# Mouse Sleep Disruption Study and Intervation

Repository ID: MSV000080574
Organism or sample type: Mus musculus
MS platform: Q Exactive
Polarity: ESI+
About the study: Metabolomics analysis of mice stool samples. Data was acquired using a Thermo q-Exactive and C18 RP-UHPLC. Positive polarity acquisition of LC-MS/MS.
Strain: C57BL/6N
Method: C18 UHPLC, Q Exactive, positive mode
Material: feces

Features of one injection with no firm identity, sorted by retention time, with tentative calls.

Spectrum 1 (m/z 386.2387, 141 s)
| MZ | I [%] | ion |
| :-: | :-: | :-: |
| 59.0496 | 39 | C3H7O+ |
| 70.0655 | 86 | C4H8N+ |
| 71.0494 | 9 | C4H7O+ |
| 72.0811 | 45 | C4H10N+ |
| 84.0808 | 30 | C5H10N+ |
| 86.0966 | 98 | C5H12N+ |
| 87.0443 | 11 | C4H7O2+ |
| 89.0598 | 100 |  |
| 95.0855 | 9 | C7H11+ |
| 97.0648 | 8 | C6H9O+ |
| 110.0713 | 9 | C5H8N3+ |
| 114.0553 | 9 | C5H8NO2+ |
| 116.0705 | 68 | C5H10NO2+ |
| 117.0541 | 11 | C5H9O3+ |
| 120.0807 | 26 | C8H10N+ |
| 129.1018 | 14 | C6H13N2O+ |
| 133.0857 | 76 |  |
| 177.1111 | 9 |  |
| 239.1493 | 15 | C11H19N4O2+ (loss of C6H13NO3) |
| 279.0866 | 8 |  |
| 282.1221 | 9 |  |
| 369.2507 | 57 |  |
Call: Best ion formula, uncertain: C17H32N5O5+. The call may need more than this one scan.

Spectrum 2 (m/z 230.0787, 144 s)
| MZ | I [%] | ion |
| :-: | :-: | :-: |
| 67.0546 | 3 | C5H7+ (loss of C6H6NNaO3) |
| 70.0655 | 7 | C4H8N+ (loss of C7H5NaO3) |
| 72.0811 | 6 | C4H10N+ (loss of C7H3NaO3) |
| 81.0701 | 9 | C6H9+ (loss of C5H4NNaO3) |
| 83.0493 | 5 | C5H7O+ (loss of C6H6NNaO2) |
| 86.0965 | 12 |  |
| 93.0699 | 8 | C7H9+ (loss of C4H4NNaO3) |
| 95.0857 | 6 | C7H11+ (loss of C4H2NNaO3) |
| 99.0804 | 8 | C6H11O+ (loss of C5H2NNaO2) |
| 107.0854 | 7 | C8H11+ (loss of C3H2NNaO3) |
| 109.1011 | 6 | C8H13+ (loss of C3NNaO3) |
| 116.0703 | 7 | C5H10NO2+ (loss of C6H3NaO) |
| 121.1010 | 6 | C9H13+ (loss of C2NNaO3) |
| 133.1010 | 3 | C10H13+ (loss of CNNaO3) |
| 135.0803 | 3 | C9H11O+ (loss of C2H2NNaO2) |
| 135.1168 | 12 |  |
| 139.0751 | 3 | C8H11O2+ (loss of C3H2NNaO) |
| 149.0960 | 9 | C10H13O+ (loss of CNNaO2) |
| 195.1012 | 5 |  |
| 195.1374 | 3 |  |
| 213.1116 | 8 |  |
| 230.0788 | 100 | C11H13NNaO3+ precursor |
Call: Best ion formula, uncertain: C11H13NNaO3+.

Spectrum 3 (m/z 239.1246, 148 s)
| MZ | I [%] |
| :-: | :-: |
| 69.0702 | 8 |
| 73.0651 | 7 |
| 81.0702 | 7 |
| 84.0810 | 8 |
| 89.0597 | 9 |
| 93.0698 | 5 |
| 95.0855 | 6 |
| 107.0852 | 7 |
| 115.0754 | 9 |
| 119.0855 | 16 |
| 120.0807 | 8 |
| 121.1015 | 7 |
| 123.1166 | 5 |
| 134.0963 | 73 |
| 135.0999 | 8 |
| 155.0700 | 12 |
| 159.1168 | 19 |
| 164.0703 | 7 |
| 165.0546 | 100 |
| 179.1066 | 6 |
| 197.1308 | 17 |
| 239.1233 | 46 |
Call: Best ion formula, uncertain: C11H20NaO4+. The call may need more than this one scan. Some main peaks are unassigned, so the spectrum may be mixed.

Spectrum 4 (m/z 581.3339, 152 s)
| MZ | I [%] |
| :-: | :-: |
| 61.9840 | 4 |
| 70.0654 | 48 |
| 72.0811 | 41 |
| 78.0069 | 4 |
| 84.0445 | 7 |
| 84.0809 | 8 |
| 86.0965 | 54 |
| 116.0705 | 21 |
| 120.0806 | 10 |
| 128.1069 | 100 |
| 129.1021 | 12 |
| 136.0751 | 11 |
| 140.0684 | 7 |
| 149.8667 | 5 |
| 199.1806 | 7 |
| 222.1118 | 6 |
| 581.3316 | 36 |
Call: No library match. Ranked ion formulas (unconfirmed): C30H50N2O7P+ 0.15. Low-mass fragments fit 120.0806 C8H10N+, 116.0705 C5H10NO2+, 86.0965 C5H12N+, 84.0809 C5H10N+, 84.0445 C4H6NO+, 72.0811 C4H10N+, 70.0654 C4H8N+. Commonly read as 86.0965 (leucine or isoleucine immonium), 70.0654 (proline immonium), though other structures fit.

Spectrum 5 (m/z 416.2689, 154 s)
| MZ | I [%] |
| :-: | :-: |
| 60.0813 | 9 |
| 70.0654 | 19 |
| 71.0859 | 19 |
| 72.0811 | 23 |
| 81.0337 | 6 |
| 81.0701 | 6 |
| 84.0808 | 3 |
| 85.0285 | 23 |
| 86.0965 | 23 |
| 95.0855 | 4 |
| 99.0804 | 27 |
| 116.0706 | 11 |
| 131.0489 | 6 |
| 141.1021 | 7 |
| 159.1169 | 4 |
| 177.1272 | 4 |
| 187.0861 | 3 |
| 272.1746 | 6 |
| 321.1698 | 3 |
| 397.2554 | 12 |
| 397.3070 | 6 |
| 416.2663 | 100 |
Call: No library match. No confident formula. Low-mass fragments fit 159.1169 C12H15+, 116.0706 C5H10NO2+, 95.0855 C7H11+, 86.0965 C5H12N+, 85.0285 C4H5O2+, 84.0808 C5H10N+, 81.0701 C6H9+, 81.0337 C5H5O+, 72.0811 C4H10N+, 71.0859 C5H11+, 70.0654 C4H8N+, 60.0813 C3H10N+. Commonly read as 86.0965 (leucine or isoleucine immonium), 85.0285 (the acylcarnitine marker), 70.0654 (proline immonium), though other structures fit.

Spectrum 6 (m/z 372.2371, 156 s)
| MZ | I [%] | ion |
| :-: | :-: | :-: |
| 60.0812 | 13 | C3H10N+ |
| 67.0546 | 13 | C5H7+ |
| 70.0655 | 14 | C4H8N+ |
| 81.0701 | 32 | C6H9+ |
| 85.0285 | 26 | C4H5O2+ |
| 86.0966 | 20 | C5H12N+ |
| 95.0856 | 8 | C7H11+ |
| 105.0700 | 11 | C8H9+ |
| 107.0856 | 12 | C8H11+ |
| 116.0705 | 14 | C5H10NO2+ |
| 121.1009 | 26 | C9H13+ |
| 123.1169 | 17 | C9H15+ |
| 125.0964 | 9 | C8H13O+ |
| 133.1012 | 33 | C10H13+ |
| 137.0596 | 49 | C8H9O2+ |
| 147.1169 | 8 | C11H15+ |
| 148.0756 | 17 | C9H10NO+ |
| 151.1116 | 10 | C10H15O+ |
| 166.0862 | 91 | C9H12NO2+ |
| 167.0900 | 12 |  |
| 168.1019 | 10 | C9H14NO2+ |
| 372.2383 | 100 | C19H34NO6+ precursor |
Call: Ion C19H34NO6+, likely [M+H]+ of C19H33NO6; structure open. Class: Fatty Acyls.

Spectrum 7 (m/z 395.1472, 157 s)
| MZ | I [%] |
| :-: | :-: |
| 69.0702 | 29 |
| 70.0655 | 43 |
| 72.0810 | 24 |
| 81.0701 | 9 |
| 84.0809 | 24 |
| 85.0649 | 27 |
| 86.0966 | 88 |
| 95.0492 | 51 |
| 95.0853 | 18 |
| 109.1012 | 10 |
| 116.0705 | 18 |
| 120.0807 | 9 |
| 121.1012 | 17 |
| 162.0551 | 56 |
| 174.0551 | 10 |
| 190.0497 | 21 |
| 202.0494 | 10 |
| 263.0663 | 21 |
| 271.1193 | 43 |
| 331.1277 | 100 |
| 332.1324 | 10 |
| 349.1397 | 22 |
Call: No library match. Ranked ion formulas (unconfirmed): C15H27N2O8S+ 0.41; C19H27N2O3S2+ 0.08. Low-mass fragments fit 121.1012 C9H13+, 120.0807 C8H10N+, 116.0705 C5H10NO2+, 109.1012 C8H13+, 95.0853 C7H11+, 86.0966 C5H12N+, 85.0649 C5H9O+, 84.0809 C5H10N+, 81.0701 C6H9+, 72.0810 C4H10N+, 70.0655 C4H8N+, 69.0702 C5H9+. Commonly read as 86.0966 (leucine or isoleucine immonium), 84.0809 (lysine or pipecolate immonium), 70.0655 (proline immonium), though other structures fit.

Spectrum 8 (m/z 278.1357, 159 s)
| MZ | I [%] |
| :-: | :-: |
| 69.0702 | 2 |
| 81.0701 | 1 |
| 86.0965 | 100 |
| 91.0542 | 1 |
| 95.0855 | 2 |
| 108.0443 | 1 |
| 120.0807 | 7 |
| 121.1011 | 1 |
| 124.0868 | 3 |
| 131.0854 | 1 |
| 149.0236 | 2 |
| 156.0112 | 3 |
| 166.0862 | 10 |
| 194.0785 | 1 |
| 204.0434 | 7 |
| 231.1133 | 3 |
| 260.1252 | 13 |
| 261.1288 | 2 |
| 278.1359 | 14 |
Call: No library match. Ranked ion formulas (unconfirmed): C10H20N3O6+ 0.42; C13H21NNaO4+ 0.11. Losses from the precursor: H2O to 260.1252. Low-mass fragments fit 120.0807 C8H10N+, 86.0965 C5H12N+. Commonly read as 86.0965 (leucine or isoleucine immonium), though other structures fit.

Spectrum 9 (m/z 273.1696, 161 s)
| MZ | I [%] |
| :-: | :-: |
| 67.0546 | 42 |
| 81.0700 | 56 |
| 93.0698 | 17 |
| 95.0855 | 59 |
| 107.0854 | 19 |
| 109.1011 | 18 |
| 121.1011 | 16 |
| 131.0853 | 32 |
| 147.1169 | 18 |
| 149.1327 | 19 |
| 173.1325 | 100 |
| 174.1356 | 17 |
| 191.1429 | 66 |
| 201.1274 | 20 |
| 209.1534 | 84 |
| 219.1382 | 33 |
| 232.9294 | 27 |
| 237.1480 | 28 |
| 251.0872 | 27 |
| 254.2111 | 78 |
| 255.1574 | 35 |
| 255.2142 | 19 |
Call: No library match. No confident formula. Losses from the precursor: 2 H2O to 237.1480, 3 H2O to 219.1382, CH2O2 + H2O to 209.1534. Low-mass fragments fit 149.1327 C11H17+, 121.1011 C9H13+, 109.1011 C8H13+, 107.0854 C8H11+, 95.0855 C7H11+, 93.0698 C7H9+, 81.0700 C6H9+, 67.0546 C5H7+.

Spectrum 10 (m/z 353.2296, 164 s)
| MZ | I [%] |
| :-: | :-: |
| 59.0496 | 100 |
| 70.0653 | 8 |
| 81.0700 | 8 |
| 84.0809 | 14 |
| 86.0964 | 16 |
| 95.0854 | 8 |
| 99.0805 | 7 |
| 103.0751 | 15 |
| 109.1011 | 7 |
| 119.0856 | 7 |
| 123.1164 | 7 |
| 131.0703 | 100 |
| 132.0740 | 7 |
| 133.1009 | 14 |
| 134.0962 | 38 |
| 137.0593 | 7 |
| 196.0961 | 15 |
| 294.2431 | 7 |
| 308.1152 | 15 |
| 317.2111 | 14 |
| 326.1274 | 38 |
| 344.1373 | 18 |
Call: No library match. No confident formula. Low-mass fragments fit 134.0962 C9H12N+, 133.1009 C10H13+, 123.1164 C9H15+, 119.0856 C9H11+, 109.1011 C8H13+, 99.0805 C6H11O+, 95.0854 C7H11+, 86.0964 C5H12N+, 84.0809 C5H10N+, 81.0700 C6H9+, 70.0653 C4H8N+, 59.0496 C3H7O+. Commonly read as 86.0964 (leucine or isoleucine immonium), though other structures fit.

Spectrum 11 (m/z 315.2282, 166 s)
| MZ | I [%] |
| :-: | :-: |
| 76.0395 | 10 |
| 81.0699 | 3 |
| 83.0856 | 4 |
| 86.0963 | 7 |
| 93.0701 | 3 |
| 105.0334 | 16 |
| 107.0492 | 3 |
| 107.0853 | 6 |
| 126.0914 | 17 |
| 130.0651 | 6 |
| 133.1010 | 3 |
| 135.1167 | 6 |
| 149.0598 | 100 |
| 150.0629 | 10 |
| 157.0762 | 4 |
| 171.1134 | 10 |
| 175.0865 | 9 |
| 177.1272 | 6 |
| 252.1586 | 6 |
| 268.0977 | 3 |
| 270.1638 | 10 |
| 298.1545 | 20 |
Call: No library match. Ranked ion formulas (unconfirmed): C16H31N2O4+ 0.18. Low-mass fragments fit 135.1167 C10H15+, 126.0914 C7H12NO+, 107.0853 C8H11+, 86.0963 C5H12N+, 76.0395 C2H6NO2+.

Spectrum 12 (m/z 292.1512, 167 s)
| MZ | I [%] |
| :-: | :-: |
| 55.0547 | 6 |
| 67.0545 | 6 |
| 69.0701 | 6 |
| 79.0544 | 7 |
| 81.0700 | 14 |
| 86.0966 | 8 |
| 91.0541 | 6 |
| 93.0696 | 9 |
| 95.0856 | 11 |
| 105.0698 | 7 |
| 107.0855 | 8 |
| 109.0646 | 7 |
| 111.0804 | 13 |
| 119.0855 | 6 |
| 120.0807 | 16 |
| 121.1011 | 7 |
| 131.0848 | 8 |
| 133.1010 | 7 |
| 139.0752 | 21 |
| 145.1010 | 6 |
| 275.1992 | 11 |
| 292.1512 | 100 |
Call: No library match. No confident formula. Low-mass fragments fit 133.1010 C10H13+, 121.1011 C9H13+, 120.0807 C8H10N+, 119.0855 C9H11+, 107.0855 C8H11+, 105.0698 C8H9+, 95.0856 C7H11+, 93.0696 C7H9+, 91.0541 C7H7+, 86.0966 C5H12N+, 81.0700 C6H9+, 79.0544 C6H7+, 69.0701 C5H9+, 67.0545 C5H7+, 55.0547 C4H7+. Commonly read as 120.0807 (phenylalanine immonium), 91.0541 (benzyl or tropylium), 86.0966 (leucine or isoleucine immonium), though other structures fit.

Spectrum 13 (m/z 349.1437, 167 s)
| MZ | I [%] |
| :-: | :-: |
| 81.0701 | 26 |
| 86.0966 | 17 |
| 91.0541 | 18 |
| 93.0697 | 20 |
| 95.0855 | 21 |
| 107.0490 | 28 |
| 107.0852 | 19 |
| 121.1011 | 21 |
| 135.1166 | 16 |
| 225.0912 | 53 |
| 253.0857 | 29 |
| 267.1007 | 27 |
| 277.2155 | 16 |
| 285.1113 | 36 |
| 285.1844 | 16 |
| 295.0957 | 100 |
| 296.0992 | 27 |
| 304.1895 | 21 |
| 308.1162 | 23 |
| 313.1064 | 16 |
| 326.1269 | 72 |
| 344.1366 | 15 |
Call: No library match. No confident formula. Low-mass fragments fit 135.1166 C10H15+, 121.1011 C9H13+, 107.0852 C8H11+, 95.0855 C7H11+, 93.0697 C7H9+, 91.0541 C7H7+, 86.0966 C5H12N+, 81.0701 C6H9+. Commonly read as 91.0541 (benzyl or tropylium), 86.0966 (leucine or isoleucine immonium), though other structures fit.

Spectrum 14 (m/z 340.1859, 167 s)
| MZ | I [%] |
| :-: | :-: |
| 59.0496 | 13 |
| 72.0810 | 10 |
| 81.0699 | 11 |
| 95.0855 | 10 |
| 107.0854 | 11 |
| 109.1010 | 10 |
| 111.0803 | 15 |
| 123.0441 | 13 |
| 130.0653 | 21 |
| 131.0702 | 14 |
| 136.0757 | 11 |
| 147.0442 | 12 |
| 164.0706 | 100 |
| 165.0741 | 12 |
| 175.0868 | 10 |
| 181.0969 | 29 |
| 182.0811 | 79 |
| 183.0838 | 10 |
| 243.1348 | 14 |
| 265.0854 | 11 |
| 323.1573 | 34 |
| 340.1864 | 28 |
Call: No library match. No confident formula. Low-mass fragments fit 130.0653 C9H8N+, 109.1010 C8H13+, 107.0854 C8H11+, 95.0855 C7H11+, 81.0699 C6H9+, 72.0810 C4H10N+, 59.0496 C3H7O+. Commonly read as 130.0653 (indole methylene), though other structures fit.

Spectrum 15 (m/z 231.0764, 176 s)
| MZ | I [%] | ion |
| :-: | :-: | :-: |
| 56.9652 | 11 |  |
| 69.0702 | 4 |  |
| 79.0545 | 4 | C6H7+ (loss of C6H4N2O3) |
| 86.0967 | 4 |  |
| 95.0857 | 8 |  |
| 97.9915 | 9 |  |
| 109.1010 | 5 |  |
| 116.0018 | 4 |  |
| 128.0499 | 5 | C9H6N+ (loss of C3H5NO3) |
| 145.0407 | 24 |  |
| 146.0600 | 100 | C9H8NO+ (loss of C3H3NO2) |
| 147.0632 | 9 |  |
| 154.0464 | 32 |  |
| 174.0549 | 73 | C10H8NO2+ (loss of C2H3NO) |
| 175.0583 | 9 |  |
| 185.0709 | 74 | C11H9N2O+ (loss of CH2O2) |
| 185.1317 | 4 |  |
| 186.0735 | 11 |  |
| 202.0861 | 9 |  |
| 212.0828 | 11 |  |
| 225.0910 | 12 |  |
| 231.0764 | 77 | C12H11N2O3+ precursor |
Call: Best ion formula, uncertain: C12H11N2O3+. The call may need more than this one scan.
Structure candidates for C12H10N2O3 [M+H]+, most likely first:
2-(quinoline-2-carbonylamino)acetic acid, O=C(O)CNC(=O)c1ccc2ccccc2n1: 0.28
2-(isoquinoline-1-carbonylamino)acetic acid, O=C(O)CNC(=O)c1nccc2ccccc12 (in silico): 0.05
not listed: 0.67
